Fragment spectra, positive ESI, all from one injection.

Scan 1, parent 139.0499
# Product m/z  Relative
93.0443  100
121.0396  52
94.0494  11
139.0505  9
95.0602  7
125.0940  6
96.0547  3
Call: Likely Urocanic acid, O=C(O)C=Cc1cnc[nH]1 (C6H6N2O2, [M+H]+). Class: Azoles. Retention time: 17 s.
Chance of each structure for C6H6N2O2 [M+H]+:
88% Urocanic acid, O=C(O)C=Cc1cnc[nH]1
12% something else
Assigned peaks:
m/z 139.0505 C6H7N2O2+ (precursor)
m/z 121.0396 C6H5N2O+ (H2O lost)
m/z 95.0602 C5H7N2+ (CO2 lost)
m/z 93.0443 C5H5N2+ (CH2O2 lost)

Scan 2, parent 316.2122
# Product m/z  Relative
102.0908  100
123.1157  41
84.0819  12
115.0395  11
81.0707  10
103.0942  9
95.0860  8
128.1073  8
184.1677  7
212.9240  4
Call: Best ion formula, uncertain: C16H30NO5+. A better scan would help confirm this. Retention time: 154 s.
Assigned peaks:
m/z 128.1073 C7H14NO+ (C9H16O4 lost)
m/z 123.1157 C9H15+ (C7H15NO5 lost)
m/z 115.0395 C5H7O3+
m/z 102.0908 C5H12NO+
m/z 95.0860 C7H11+

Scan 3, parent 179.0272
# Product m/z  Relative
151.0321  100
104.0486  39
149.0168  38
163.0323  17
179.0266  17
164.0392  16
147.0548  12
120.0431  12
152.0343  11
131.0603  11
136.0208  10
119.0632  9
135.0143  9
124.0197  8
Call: Best ion formula, uncertain: C8H7N2OS+. Retention time: 159 s.
Assigned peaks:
m/z 179.0266 C8H7N2OS+ (precursor)
m/z 151.0321 C7H7N2S+ (CO lost)
m/z 149.0168 C7H5N2S+ (CH2O lost)
m/z 147.0548 C8H7N2O+ (S lost)
m/z 136.0208 C7H6NS+ (HNCO lost)
m/z 131.0603 C8H7N2+ (OS lost)
m/z 104.0486 C7H6N+ (CHNOS lost)

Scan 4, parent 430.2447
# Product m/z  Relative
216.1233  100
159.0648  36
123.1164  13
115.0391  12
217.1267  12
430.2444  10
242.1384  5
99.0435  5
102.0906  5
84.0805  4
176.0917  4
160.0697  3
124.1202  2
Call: Likely COC(=O)CCC(=O)OCCN1C(C)(C)CC(OC(=O)CCC(=O)OC)CC1(C)C (C21H35NO8, [M+H]+). Class: Carboxylic acids and derivatives. Retention time: 209 s.
Chance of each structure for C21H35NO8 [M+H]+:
78% COC(=O)CCC(=O)OCCN1C(C)(C)CC(OC(=O)CCC(=O)OC)CC1(C)C
22% something else
Assigned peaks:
m/z 430.2444 C21H36NO8+ (precursor)
m/z 242.1384 C12H20NO4+ (C9H16O4 lost)
m/z 216.1233 C10H18NO4+
m/z 176.0917 C7H14NO4+
m/z 159.0648 C7H11O4+ (*CCOC(=O)CCC(=O)OC)
m/z 123.1164 C9H15+
m/z 115.0391 C5H7O3+ (*C(=O)CCC(=O)OC)
m/z 102.0906 C5H12NO+
m/z 99.0435 C5H7O2+
m/z 84.0805 C5H10N+ tetrahydropyridinium (piperidine type)

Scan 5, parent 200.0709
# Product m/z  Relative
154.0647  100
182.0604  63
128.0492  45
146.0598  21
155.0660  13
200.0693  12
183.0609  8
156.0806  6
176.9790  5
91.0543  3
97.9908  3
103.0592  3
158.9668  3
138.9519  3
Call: Likely 3-quinolin-2-ylprop-2-enoic acid, O=C(O)C=Cc1ccc2ccccc2n1 (C12H9NO2, [M+H]+). Retention time: 213 s.
Chance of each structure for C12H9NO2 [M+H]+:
74% 3-quinolin-2-ylprop-2-enoic acid, O=C(O)C=Cc1ccc2ccccc2n1
26% something else
Assigned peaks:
m/z 200.0693 C12H10NO2+ (precursor)
m/z 182.0604 C12H8NO+ (H2O lost)
m/z 156.0806 C11H10N+ (CO2 lost)
m/z 154.0647 C11H8N+ (CH2O2 lost)
m/z 146.0598 C9H8NO+ (C3H2O lost)
m/z 128.0492 C9H6N+ (*c1ccc2ccccc2n1)

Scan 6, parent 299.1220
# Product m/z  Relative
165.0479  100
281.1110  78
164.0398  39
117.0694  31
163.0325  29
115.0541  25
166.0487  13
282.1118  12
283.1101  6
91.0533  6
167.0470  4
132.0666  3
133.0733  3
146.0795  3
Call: Tentatively Cc1ccc2nc(SCC(C)(O)c3ccccc3)[nH]c2c1 (C17H18N2OS, [M+H]+). Class: Benzimidazoles. Retention time: 237 s.
Chance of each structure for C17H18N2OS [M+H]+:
64% Cc1ccc2nc(SCC(C)(O)c3ccccc3)[nH]c2c1
36% something else
Assigned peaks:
m/z 281.1110 C17H17N2S+ (H2O lost)
m/z 165.0479 C8H9N2S+ (C9H10O lost)
m/z 164.0398 C8H8N2S+•
m/z 163.0325 C8H7N2S+ (C9H12O lost)
m/z 117.0694 C9H9+ (C8H10N2OS lost)
m/z 115.0541 C9H7+ (C8H12N2OS lost)
m/z 91.0533 C7H7+

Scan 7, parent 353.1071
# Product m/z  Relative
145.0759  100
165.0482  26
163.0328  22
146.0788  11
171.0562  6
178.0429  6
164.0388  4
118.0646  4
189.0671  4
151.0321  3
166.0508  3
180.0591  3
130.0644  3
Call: Best ion formula, uncertain: C18H17N4O2S+. Retention time: 241 s.
Assigned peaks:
m/z 178.0429 C8H8N3S+ (C10H9NO2 lost)
m/z 165.0482 C8H9N2S+ (C10H8N2O2 lost)
m/z 163.0328 C8H7N2S+ (C10H10N2O2 lost)
m/z 145.0759 C9H9N2+
m/z 118.0646 C8H8N+

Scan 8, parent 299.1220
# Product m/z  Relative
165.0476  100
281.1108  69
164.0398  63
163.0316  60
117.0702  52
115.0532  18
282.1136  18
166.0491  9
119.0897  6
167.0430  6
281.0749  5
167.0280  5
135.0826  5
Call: Tentatively Cc1ccc2nc(SCC(C)(O)c3ccccc3)[nH]c2c1 (C17H18N2OS, [M+H]+). Class: Benzimidazoles. Retention time: 243 s.
Chance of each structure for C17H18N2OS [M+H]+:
64% Cc1ccc2nc(SCC(C)(O)c3ccccc3)[nH]c2c1
36% something else
Assigned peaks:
m/z 281.1108 C17H17N2S+ (H2O lost)
m/z 167.0280 C7H7N2OS+ (C10H12 lost)
m/z 165.0476 C8H9N2S+ (C9H10O lost)
m/z 164.0398 C8H8N2S+•
m/z 163.0316 C8H7N2S+ (C9H12O lost)
m/z 117.0702 C9H9+ (C8H10N2OS lost)
m/z 115.0532 C9H7+ (C8H12N2OS lost)

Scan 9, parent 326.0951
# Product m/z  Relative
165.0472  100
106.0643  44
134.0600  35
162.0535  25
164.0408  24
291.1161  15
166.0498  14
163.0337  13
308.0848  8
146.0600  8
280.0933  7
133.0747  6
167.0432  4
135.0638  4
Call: Precursor loses C6H10O5 to 164.0408. Fragments with one fitting formula: 106.0643 C7H8N+. Retention time: 244 s.

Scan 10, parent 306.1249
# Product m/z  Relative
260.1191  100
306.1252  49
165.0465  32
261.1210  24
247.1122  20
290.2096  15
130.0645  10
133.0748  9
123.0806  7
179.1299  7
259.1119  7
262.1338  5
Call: Precursor loses CH2O2 to 260.1191. Ranked ion formulas (unconfirmed): C17H21ClNO2+ 0.82. If right, neutral C17H20ClNO2, [M+H]+. Under C17H21ClNO2+: fragment formulas: 260.1191 C16H19ClN+, 165.0465 C10H10Cl+, 130.0645 C9H8N+, 123.0806 C8H11O+. Retention time: 262 s.

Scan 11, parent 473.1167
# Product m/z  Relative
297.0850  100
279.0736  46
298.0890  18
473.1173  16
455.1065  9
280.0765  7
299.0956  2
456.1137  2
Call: C20H20F3N2O8+; most likely C20H19F3N2O8 as [M+H]+. No structure assigned. Retention time: 267 s.
Assigned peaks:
m/z 473.1173 C20H20F3N2O8+ (precursor)
m/z 455.1065 C20H18F3N2O7+ (H2O lost)
m/z 279.0736 C14H10F3N2O+ (C6H10O7 lost)

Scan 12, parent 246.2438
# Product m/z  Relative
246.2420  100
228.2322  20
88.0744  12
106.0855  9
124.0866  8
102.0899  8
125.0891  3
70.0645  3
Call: Best ion formula, uncertain: C14H32NO2+. A better scan would help confirm this. Retention time: 274 s.
Assigned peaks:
m/z 246.2420 C14H32NO2+ (precursor)
m/z 228.2322 C14H30NO+ (H2O lost)

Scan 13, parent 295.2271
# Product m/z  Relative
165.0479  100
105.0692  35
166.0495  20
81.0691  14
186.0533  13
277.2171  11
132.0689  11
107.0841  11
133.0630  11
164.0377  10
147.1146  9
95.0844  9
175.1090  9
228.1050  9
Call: Best ion formula, uncertain: C18H31O3+. Much of the strong signal is not assigned to this ion. Retention time: 282 s.

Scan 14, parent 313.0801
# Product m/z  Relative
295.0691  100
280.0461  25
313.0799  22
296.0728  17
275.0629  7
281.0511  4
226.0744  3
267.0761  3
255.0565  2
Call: Likely 5-Hydroxyflunixin, Cc1c(Nc2ncc(O)cc2C(=O)O)cccc1C(F)(F)F (C14H11F3N2O3, [M+H]+). Class: Benzene and substituted derivatives. Retention time: 285 s.
Chance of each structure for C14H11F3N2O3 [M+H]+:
90% 5-Hydroxyflunixin, Cc1c(Nc2ncc(O)cc2C(=O)O)cccc1C(F)(F)F
10% something else
Assigned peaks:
m/z 313.0799 C14H12F3N2O3+ (precursor)
m/z 295.0691 C14H10F3N2O2+ (H2O lost)

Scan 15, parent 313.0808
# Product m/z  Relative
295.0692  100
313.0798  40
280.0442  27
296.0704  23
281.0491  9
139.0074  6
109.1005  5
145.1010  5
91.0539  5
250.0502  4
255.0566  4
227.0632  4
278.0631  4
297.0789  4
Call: Likely 5-Hydroxyflunixin, Cc1c(Nc2ncc(O)cc2C(=O)O)cccc1C(F)(F)F (C14H11F3N2O3, [M+H]+). Retention time: 291 s.
Chance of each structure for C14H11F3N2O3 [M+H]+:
87% 5-Hydroxyflunixin, Cc1c(Nc2ncc(O)cc2C(=O)O)cccc1C(F)(F)F
13% something else
Assigned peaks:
m/z 313.0798 C14H12F3N2O3+ (precursor)
m/z 295.0692 C14H10F3N2O2+ (H2O lost)
m/z 280.0442 C13H7F3N2O2+•
m/z 255.0566 C11H9F2N2O3+ (C3H3F lost)
m/z 91.0539 C7H7+

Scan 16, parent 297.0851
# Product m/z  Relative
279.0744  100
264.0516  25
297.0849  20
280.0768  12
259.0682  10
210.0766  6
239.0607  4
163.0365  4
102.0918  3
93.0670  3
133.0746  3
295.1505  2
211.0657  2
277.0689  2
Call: Best ion formula, uncertain: C14H12F3N2O2+. A better scan would help confirm this. Retention time: 306 s.

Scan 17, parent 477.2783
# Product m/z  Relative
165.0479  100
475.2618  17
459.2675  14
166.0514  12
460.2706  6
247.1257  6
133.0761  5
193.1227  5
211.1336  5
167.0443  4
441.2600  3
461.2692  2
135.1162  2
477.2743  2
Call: Precursor loses H2O to 459.2675. Fragments with one fitting formula: 133.0761 C8H9N2+. Retention time: 338 s.

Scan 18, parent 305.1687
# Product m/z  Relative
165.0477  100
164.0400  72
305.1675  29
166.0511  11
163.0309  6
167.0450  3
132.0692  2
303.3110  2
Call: Ranked ion formulas (unconfirmed): C17H25N2OS+ 0.52. If right, neutral C17H24N2OS, [M+H]+. Retention time: 354 s.

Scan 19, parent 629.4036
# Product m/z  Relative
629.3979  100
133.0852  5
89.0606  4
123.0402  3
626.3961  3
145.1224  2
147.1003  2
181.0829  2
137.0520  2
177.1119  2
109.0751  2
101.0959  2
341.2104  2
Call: Best ion formula, uncertain: C35H58NaO8+. A better scan would help confirm this. Retention time: 389 s.
Assigned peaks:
m/z 629.3979 C35H58NaO8+ (precursor)
m/z 341.2104 C22H29O3+
m/z 181.0829 C8H14NaO3+
m/z 147.1003 C7H15O3+
m/z 145.1224 C8H17O2+
m/z 101.0959 C6H13O+

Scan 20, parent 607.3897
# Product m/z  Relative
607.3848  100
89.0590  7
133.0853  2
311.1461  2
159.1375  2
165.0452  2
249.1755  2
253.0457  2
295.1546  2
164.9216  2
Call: Fragments with one fitting formula: 159.1375 C9H19O2+, 133.0853 C6H13O3+, 89.0590 C4H9O2+. Retention time: 389 s.

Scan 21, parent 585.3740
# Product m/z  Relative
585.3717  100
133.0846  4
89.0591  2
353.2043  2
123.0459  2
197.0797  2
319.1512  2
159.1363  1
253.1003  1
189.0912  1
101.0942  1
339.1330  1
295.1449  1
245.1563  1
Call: Best ion formula, uncertain: C28H58O10P+. A better scan would help confirm this. Retention time: 393 s.

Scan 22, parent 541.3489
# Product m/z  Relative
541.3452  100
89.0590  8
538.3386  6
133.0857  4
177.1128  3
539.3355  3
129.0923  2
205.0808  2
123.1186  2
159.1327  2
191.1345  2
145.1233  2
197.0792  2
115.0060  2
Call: Fragments with one fitting formula: 133.0857 C6H13O3+, 89.0590 C4H9O2+. Retention time: 395 s.

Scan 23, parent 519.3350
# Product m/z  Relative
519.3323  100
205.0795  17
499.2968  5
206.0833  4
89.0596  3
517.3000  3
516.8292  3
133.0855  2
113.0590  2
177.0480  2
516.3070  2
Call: Fragments with one fitting formula: 133.0855 C6H13O3+, 113.0590 C6H9O2+, 89.0596 C4H9O2+. Retention time: 398 s.

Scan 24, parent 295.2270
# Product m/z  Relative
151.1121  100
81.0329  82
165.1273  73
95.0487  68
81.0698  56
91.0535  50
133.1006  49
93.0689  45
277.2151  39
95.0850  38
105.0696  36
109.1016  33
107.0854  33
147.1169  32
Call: Tentatively the lipid FA 18:3;O (C18H30O3, [M+H]+). Retention time: 405 s.
Assigned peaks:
m/z 277.2151 C18H29O2+ (H2O lost)
m/z 165.1273 C11H17O+ (C7H14O2 lost)
m/z 151.1121 C10H15O+ (C8H16O2 lost)
m/z 147.1169 C11H15+ (C7H16O3 lost)
m/z 133.1006 C10H13+ (C8H18O3 lost)
m/z 109.1016 C8H13+ (C10H18O3 lost)
m/z 107.0854 C8H11+ (C10H20O3 lost)
m/z 105.0696 C8H9+ (C10H22O3 lost)
m/z 95.0850 C7H11+
m/z 95.0487 C6H7O+
m/z 93.0689 C7H9+
m/z 91.0535 C7H7+
m/z 81.0698 C6H9+
m/z 81.0329 C5H5O+

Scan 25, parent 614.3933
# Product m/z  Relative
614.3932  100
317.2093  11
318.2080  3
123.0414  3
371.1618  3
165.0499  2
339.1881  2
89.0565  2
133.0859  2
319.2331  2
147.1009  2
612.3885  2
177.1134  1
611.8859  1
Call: Fragments with one fitting formula: 147.1009 C7H15O3+, 133.0859 C6H13O3+. Retention time: 406 s.

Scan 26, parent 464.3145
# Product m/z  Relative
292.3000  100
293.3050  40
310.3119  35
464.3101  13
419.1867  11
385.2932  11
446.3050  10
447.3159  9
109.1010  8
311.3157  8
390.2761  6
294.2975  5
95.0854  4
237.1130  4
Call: C23H47NO6P+; most likely C23H46NO6P as [M+H]+. No structure assigned. Retention time: 407 s.

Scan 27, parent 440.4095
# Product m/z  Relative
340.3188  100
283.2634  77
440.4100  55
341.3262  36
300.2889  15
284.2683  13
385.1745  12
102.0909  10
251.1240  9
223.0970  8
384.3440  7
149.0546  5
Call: C27H54NO3+; most likely C27H53NO3 as [M+H]+. No structure assigned. Retention time: 439 s.

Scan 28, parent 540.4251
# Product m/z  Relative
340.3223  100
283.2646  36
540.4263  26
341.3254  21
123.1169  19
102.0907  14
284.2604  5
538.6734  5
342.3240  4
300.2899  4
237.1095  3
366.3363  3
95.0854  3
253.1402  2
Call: Fragments with one fitting formula: 123.1169 C9H15+, 102.0907 C5H12NO+. Retention time: 446 s.

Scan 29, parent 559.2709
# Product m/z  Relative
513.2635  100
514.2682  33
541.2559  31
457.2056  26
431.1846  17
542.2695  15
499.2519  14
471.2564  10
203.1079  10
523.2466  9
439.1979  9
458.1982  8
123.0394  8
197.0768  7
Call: Precursor loses CH2O2 to 513.2635. Retention time: 446 s.

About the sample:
Sample origin: Ceratotherium simum simum
Acquired on: maXis
Preparation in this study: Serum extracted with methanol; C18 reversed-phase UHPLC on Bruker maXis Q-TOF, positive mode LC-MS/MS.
Extract: methanol
Material: serum
Treatment: digested
Data set: SD Zoo - Rhino serum - 2020
